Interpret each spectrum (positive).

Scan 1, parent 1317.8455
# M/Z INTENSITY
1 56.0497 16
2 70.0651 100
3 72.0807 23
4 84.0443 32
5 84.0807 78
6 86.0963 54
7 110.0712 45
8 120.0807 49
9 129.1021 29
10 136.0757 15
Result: Small ions: 136.0757 C8H10NO+, 129.1021 C6H13N2O+, 120.0807 C8H10N+, 110.0712 C5H8N3+, 86.0963 C5H12N+, 84.0807 C5H10N+, 84.0443 C4H6NO+, 72.0807 C4H10N+, 70.0651 C4H8N+, 56.0497 C3H6N+. No formula scored well. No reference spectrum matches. Elutes at 285 s.

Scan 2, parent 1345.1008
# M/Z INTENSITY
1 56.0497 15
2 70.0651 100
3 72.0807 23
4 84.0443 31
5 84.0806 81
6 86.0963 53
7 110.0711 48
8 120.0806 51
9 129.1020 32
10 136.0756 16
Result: Small ions: 136.0756 C8H10NO+, 129.1020 C6H13N2O+, 120.0806 C8H10N+, 110.0711 C5H8N3+, 86.0963 C5H12N+, 84.0806 C5H10N+, 84.0443 C4H6NO+, 72.0807 C4H10N+, 70.0651 C4H8N+, 56.0497 C3H6N+. No formula scored well. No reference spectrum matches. Elutes at 285 s.

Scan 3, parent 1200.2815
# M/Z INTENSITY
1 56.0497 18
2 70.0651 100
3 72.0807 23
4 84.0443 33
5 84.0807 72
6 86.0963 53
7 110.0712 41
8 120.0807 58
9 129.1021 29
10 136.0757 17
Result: Small ions: 136.0757 C8H10NO+, 129.1021 C6H13N2O+, 120.0807 C8H10N+, 110.0712 C5H8N3+, 86.0963 C5H12N+, 84.0807 C5H10N+, 84.0443 C4H6NO+, 72.0807 C4H10N+, 70.0651 C4H8N+, 56.0497 C3H6N+. No formula scored well. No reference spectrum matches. Elutes at 286 s.

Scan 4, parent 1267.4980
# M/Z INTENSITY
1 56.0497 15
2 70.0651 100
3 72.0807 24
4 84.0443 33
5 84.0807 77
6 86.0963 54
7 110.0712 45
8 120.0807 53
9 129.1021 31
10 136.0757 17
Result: Small ions: 136.0757 C8H10NO+, 129.1021 C6H13N2O+, 120.0807 C8H10N+, 110.0712 C5H8N3+, 86.0963 C5H12N+, 84.0807 C5H10N+, 84.0443 C4H6NO+, 72.0807 C4H10N+, 70.0651 C4H8N+, 56.0497 C3H6N+. No formula scored well. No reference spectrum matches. Elutes at 286 s.

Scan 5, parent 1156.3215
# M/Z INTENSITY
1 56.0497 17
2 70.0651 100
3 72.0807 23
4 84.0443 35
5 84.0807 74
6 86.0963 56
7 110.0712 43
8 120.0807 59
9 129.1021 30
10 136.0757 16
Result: Small ions: 136.0757 C8H10NO+, 129.1021 C6H13N2O+, 120.0807 C8H10N+, 110.0712 C5H8N3+, 86.0963 C5H12N+, 84.0807 C5H10N+, 84.0443 C4H6NO+, 72.0807 C4H10N+, 70.0651 C4H8N+, 56.0497 C3H6N+. No formula scored well. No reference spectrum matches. Elutes at 286 s.

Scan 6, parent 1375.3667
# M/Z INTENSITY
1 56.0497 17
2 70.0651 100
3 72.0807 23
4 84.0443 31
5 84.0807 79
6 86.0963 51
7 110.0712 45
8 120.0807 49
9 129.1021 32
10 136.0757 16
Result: Small ions: 136.0757 C8H10NO+, 129.1021 C6H13N2O+, 120.0807 C8H10N+, 110.0712 C5H8N3+, 86.0963 C5H12N+, 84.0807 C5H10N+, 84.0443 C4H6NO+, 72.0807 C4H10N+, 70.0651 C4H8N+, 56.0497 C3H6N+. No formula scored well. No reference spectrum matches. Elutes at 286 s.

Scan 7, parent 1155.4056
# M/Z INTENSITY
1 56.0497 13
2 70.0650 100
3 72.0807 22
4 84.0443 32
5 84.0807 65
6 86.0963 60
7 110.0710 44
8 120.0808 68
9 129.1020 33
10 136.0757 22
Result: Small ions: 136.0757 C8H10NO+, 129.1020 C6H13N2O+, 120.0808 C8H10N+, 110.0710 C5H8N3+, 86.0963 C5H12N+, 84.0807 C5H10N+, 84.0443 C4H6NO+, 72.0807 C4H10N+, 70.0650 C4H8N+, 56.0497 C3H6N+. No formula scored well. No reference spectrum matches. Elutes at 287 s.

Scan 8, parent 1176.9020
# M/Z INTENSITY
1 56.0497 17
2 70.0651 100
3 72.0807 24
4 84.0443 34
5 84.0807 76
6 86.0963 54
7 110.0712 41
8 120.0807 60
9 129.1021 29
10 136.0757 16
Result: Small ions: 136.0757 C8H10NO+, 129.1021 C6H13N2O+, 120.0807 C8H10N+, 110.0712 C5H8N3+, 86.0963 C5H12N+, 84.0807 C5H10N+, 84.0443 C4H6NO+, 72.0807 C4H10N+, 70.0651 C4H8N+, 56.0497 C3H6N+. No formula scored well. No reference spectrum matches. Elutes at 287 s.

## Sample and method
Organism or sample type: Mus musculus
Mass spectrometer: Q Exactive
Sample: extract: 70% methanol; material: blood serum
Data set: BAAT knockout mouse metabolome
